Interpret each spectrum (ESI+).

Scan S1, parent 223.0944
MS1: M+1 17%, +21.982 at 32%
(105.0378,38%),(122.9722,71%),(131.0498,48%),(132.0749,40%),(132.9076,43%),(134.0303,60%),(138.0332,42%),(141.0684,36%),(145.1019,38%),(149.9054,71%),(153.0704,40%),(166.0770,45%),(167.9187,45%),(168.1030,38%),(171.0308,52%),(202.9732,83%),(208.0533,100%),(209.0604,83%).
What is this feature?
Ion formula probably C12H15O4+. This scan alone may not settle the call. Some main peaks are unassigned, so the spectrum may be mixed. Observed at 320 s. Collision energy 15.

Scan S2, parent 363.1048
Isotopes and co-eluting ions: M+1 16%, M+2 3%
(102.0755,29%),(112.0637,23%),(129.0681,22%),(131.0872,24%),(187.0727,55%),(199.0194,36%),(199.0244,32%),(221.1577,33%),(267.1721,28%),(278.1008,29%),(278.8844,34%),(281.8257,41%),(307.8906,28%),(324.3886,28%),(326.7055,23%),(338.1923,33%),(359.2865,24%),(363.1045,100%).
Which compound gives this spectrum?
Ion formula probably C16H20NaO8+. Some main peaks are unassigned, so the spectrum may be mixed. Observed at 321 s. Collision energy 15.

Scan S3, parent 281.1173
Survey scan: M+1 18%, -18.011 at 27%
(105.0712,39%) C8H9+,(107.0493,10%) C7H7O+,(115.0566,14%),(133.0654,100%) C9H9O+,(149.0631,11%),(161.9956,10%),(171.2008,10%),(187.0051,12%),(188.0153,16%),(189.0727,11%),(202.0800,11%),(220.0893,14%),(221.0886,11%),(226.0813,10%),(231.0811,13%) C17H11O+ loss of CH6O2,(233.0970,12%) C17H13O+ loss of CH4O2,(246.0997,10%),(248.0872,11%).
Best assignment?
Ion formula probably C18H17O3+. Observed at 322 s. Collision energy 15.

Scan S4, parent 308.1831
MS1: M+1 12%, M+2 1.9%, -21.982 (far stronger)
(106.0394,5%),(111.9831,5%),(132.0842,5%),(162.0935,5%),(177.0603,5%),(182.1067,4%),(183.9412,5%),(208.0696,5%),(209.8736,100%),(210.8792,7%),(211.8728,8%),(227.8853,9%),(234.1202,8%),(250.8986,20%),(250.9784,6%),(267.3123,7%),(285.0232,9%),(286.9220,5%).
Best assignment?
Ion formula probably C15H27NNaO4+. This ion alone may not settle the call. Some main peaks are unassigned, so the spectrum may be mixed. Observed at 319 s. Collision energy 15.

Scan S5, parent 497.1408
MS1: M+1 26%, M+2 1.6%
(110.9747,2%),(126.9717,8%),(188.0179,2%),(191.0746,3%),(227.1785,2%),(321.0893,2%),(321.1096,100%) C18H18NaO4+,(321.1655,1%),(322.1135,22%),(323.1189,2%),(323.1834,3%),(325.0422,1%),(342.7218,5%),(386.7747,2%),(457.1886,2%),(464.2931,2%),(478.1101,2%),(497.1405,2%) precursor.
Best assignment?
Ion formula probably C24H26NaO10+. This scan alone may not settle the call. Observed at 321 s. Collision energy 15.

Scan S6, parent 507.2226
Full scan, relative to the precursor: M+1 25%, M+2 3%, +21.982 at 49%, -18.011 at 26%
(129.0720,5%),(131.0878,7%),(145.1025,6%) C11H13+,(147.0449,100%) C9H7O2+,(148.0454,10%),(169.0997,6%),(187.0760,6%) C12H11O2+,(199.0705,6%),(199.0796,6%),(213.0921,8%) C14H13O2+,(215.1116,7%),(235.1140,6%) C17H15O+,(295.1681,14%) C20H23O2+,(296.1736,5%),(313.1787,46%) C20H25O3+,(331.1920,23%) C20H27O4+,(332.2007,7%),(507.2222,22%) precursor.
Annotation?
Ion formula probably C26H35O10+. This ion alone may not settle the call. Observed at 330 s. Collision energy 15.

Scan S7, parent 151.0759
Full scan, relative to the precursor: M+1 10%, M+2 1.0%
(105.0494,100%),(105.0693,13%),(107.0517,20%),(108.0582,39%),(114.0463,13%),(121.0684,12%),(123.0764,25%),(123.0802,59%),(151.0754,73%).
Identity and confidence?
Composition C9H11O2+; not identified further. This scan alone may not settle the call. Observed at 327 s. Collision energy 15.

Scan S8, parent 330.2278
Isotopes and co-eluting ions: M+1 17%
(105.0703,7%) C8H9+,(107.0878,6%),(109.1003,8%) C8H13+,(123.1180,33%) C9H15+,(132.9707,5%),(141.1282,39%) C9H17O+,(144.1024,30%) C7H14NO2+,(151.1103,9%),(153.1342,7%),(157.0475,5%),(185.1341,5%) C14H17+,(253.1433,23%) C14H21O4+ loss of C3H11NO,(254.1461,9%),(256.1277,6%),(295.7064,6%),(302.3572,6%),(315.9785,6%),(330.2290,100%) precursor.
What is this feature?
Ion formula probably C17H32NO5+. Observed at 326 s. Collision energy 15.

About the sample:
Acquired on: Waters SYNAPT G2-S
